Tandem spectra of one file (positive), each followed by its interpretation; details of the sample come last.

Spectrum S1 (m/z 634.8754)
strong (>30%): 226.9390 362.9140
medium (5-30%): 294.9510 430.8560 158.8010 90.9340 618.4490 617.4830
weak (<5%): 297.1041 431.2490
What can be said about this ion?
Reads as inorganic or metal-containing ion. Confidence 0.65. Elutes at 617 s.

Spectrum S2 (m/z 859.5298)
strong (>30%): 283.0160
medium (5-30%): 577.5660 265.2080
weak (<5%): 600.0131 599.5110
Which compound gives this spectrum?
Best ion formula, uncertain: C43H81NaO13P+. Elutes at 624 s.

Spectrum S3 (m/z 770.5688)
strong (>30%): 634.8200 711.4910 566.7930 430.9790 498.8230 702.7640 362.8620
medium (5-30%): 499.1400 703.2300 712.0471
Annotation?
Best ion formula, uncertain: C43H81NO8P+. Some main peaks are unassigned, so the spectrum may be mixed. Elutes at 631 s.

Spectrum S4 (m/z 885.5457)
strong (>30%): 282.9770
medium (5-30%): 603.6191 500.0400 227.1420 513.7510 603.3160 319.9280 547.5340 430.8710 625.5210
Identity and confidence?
Probably PI 36:2, C45H83O13P, as [M+Na]+. This ion alone may not settle the call. Confidence 0.73. Elutes at 637 s.
Peak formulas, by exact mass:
  m/z 227.1420 C16H19O+

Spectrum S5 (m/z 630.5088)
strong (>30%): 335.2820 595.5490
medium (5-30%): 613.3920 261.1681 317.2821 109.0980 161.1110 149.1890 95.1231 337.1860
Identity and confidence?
Best ion formula, uncertain: C39H68NO5+. A better scan would help confirm this. Confidence 0.72. Elutes at 640 s.
Peak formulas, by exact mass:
  m/z 335.2820 C21H37NO2+•

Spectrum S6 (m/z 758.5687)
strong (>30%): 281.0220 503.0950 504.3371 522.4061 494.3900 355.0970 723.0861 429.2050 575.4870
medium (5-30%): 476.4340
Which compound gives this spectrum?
Best ion formula, uncertain: C42H81NO8P+. Some main peaks are unassigned, so the spectrum may be mixed. Elutes at 644 s.

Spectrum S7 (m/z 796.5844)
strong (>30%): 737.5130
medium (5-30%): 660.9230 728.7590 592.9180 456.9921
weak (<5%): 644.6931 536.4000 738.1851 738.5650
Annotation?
Best ion formula, uncertain: C45H83NO8P+. Elutes at 644 s.

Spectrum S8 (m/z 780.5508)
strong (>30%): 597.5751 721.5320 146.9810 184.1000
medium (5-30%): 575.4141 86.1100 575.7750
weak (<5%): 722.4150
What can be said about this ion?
Best ion formula, uncertain: C42H80NNaO8P+. Elutes at 650 s.

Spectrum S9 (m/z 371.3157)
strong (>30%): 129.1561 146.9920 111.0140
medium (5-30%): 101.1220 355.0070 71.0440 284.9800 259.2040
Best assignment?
Composition C22H43O4+; not identified further. A better scan would help confirm this. Some main peaks are unassigned, so the spectrum may be mixed. Elutes at 652 s.

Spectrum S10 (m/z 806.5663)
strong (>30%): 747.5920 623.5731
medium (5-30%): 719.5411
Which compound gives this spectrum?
Best ion formula, uncertain: C44H82NNaO8P+. This ion alone may not settle the call. Elutes at 658 s.

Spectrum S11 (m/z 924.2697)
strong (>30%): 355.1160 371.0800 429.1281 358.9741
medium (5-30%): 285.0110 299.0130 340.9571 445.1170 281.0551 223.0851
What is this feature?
Reads as siloxane background ion. A better scan would help confirm this. Confidence 0.93. Elutes at 668 s.

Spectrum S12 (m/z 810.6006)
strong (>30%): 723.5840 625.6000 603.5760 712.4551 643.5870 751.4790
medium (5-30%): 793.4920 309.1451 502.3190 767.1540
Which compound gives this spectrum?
Best ion formula, uncertain: C46H85NO8P+. Elutes at 676 s.

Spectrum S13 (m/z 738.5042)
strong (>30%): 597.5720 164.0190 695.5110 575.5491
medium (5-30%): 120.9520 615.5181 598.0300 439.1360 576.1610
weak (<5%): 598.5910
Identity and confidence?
Composition C39H74NNaO8P+; not identified further. A better scan would help confirm this. Elutes at 677 s.

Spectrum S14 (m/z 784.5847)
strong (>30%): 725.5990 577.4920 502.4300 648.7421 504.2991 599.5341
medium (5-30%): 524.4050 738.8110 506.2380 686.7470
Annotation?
Best ion formula, uncertain: C44H83NO8P+. Some main peaks are unassigned, so the spectrum may be mixed. Elutes at 685 s.

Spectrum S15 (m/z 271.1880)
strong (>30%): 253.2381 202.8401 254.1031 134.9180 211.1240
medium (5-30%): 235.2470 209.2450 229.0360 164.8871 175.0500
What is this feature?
Composition C13H28NaO4+; not identified further. This ion alone may not settle the call. Some main peaks are unassigned, so the spectrum may be mixed. Elutes at 694 s.

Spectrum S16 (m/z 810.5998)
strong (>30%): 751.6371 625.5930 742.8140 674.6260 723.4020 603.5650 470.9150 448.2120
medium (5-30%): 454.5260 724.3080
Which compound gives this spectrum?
Best ion formula, uncertain: C46H85NO8P+. Some main peaks are unassigned, so the spectrum may be mixed. Elutes at 699 s.

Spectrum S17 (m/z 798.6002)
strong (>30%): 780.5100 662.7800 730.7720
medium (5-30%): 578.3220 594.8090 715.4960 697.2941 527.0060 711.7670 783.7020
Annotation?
Best ion formula, uncertain: C45H85NO8P+. A better scan would help confirm this. Some main peaks are unassigned, so the spectrum may be mixed. Elutes at 709 s.

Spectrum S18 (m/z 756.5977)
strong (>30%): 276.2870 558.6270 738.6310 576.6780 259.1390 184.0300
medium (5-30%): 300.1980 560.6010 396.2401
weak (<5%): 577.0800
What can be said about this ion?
Composition C43H82NO9+; not identified further. A better scan would help confirm this. Some main peaks are unassigned, so the spectrum may be mixed. Elutes at 716 s.

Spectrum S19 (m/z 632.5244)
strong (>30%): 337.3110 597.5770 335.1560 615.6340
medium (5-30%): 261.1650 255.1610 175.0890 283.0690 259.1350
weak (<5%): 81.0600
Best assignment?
Best ion formula, uncertain: C39H70NO5+. A better scan would help confirm this. Elutes at 716 s.

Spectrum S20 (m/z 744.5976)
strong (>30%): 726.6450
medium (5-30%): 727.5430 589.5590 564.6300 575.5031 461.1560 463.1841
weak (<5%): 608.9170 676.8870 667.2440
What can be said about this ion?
Best ion formula, uncertain: C42H82NO9+. A better scan would help confirm this. Some main peaks are unassigned, so the spectrum may be mixed. Elutes at 726 s.

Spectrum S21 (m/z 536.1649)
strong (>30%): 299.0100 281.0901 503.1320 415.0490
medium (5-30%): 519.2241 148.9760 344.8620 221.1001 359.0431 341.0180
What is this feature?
Reads as siloxane background ion. A better scan would help confirm this. Confidence 0.93. Elutes at 733 s.

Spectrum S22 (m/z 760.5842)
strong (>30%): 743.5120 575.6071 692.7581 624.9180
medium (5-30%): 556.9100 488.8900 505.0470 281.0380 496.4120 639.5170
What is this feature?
Best ion formula, uncertain: C42H83NO8P+. Some main peaks are unassigned, so the spectrum may be mixed. Elutes at 734 s.

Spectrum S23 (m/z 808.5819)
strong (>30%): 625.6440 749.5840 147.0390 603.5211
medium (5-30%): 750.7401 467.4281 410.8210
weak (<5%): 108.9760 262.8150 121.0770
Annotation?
Best ion formula, uncertain: C44H84NNaO8P+. This ion alone may not settle the call. Elutes at 737 s.

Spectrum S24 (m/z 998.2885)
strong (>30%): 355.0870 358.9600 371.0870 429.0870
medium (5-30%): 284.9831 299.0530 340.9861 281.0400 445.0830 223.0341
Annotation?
Reads as siloxane background ion. A better scan would help confirm this. Confidence 0.93. Elutes at 741 s.

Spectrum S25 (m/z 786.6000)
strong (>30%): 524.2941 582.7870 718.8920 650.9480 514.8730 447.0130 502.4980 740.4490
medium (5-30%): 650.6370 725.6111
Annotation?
Best ion formula, uncertain: C44H85NO8P+. Some main peaks are unassigned, so the spectrum may be mixed. Elutes at 747 s.

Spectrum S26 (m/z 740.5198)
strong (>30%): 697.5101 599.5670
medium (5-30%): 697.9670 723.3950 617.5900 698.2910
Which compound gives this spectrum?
Best ion formula, uncertain: C39H76NNaO8P+. A better scan would help confirm this. Elutes at 752 s.

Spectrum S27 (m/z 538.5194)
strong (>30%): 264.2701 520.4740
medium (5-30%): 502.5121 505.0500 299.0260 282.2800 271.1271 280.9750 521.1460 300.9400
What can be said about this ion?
Best ion formula, uncertain: C34H68NO3+. Some main peaks are unassigned, so the spectrum may be mixed. Elutes at 754 s.

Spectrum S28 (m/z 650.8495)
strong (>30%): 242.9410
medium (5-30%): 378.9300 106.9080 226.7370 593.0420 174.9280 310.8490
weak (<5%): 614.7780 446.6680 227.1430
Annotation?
Reads as inorganic or metal-containing ion. Confidence 0.65. Elutes at 760 s.

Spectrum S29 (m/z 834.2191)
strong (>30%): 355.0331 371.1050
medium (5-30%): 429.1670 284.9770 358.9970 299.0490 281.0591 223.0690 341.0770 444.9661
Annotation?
Reads as siloxane background ion. A better scan would help confirm this. Confidence 0.93. Elutes at 760 s.

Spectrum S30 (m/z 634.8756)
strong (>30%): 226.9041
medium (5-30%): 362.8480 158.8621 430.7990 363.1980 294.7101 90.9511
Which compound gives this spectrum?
Reads as inorganic or metal-containing ion. Confidence 0.65. Elutes at 764 s.

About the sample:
Organism: Komagataella phaffii
Instrument: Orbitrap ID-X
Preparation in this study: Reverse phase Acquity HSS T3 column (2.1x150 mm, 1.8 um), ACN/water and IPA/ACN with ammonium formate and formic acid, 23 min gradient; Orbitrap ID-X, positive mode, MSn with ion trap MS3.
Study design: Lipidomics of the yeast Komagataella phaffii by reverse-phase LC-MS/MS and MSn on an Orbitrap ID-X. The data set serves lipid annotation using MS3 fragmentation; no experimental groups are compared.
Sample metadata: method: reverse phase, positive mode, MSn (MS3) on Orbitrap ID-X; material: yeast cells
Title: Komagataella phaffii lipids RP IDX
Keywords: yeast, RP, lipids
